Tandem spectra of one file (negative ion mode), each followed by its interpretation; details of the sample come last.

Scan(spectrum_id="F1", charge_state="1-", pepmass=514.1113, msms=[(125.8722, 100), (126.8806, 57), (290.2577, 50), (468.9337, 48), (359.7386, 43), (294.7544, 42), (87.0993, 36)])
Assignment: Reads as inorganic or metal-containing ion. Retention time: 9.8 min. Collision energy 60.

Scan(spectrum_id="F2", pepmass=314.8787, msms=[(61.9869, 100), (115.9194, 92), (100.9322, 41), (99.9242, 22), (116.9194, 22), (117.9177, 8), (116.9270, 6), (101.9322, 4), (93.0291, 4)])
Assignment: Reads as inorganic or metal-containing ion. Retention time: 12.7 min. Collision energy 60.

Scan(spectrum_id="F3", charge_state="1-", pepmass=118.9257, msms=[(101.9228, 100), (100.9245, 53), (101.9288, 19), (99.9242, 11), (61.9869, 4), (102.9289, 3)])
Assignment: Reads as inorganic or metal-containing ion. Retention time: 12.9 min. Collision energy 60.

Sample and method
Species: Rattus norvegicus
Acquired on: Thermo Q Exactive Orbitrap
Treatment: normal saline (CCl4 model control)
Time: 2 weeks
Health: CCl4-induced liver fibrosis
Material: feces
Sample: concentration: 0.90%; chromatography: Reversed phase; ACQUITY UPLC HSS T3 (100 x 2.1mm, 1.8um)
Dataset: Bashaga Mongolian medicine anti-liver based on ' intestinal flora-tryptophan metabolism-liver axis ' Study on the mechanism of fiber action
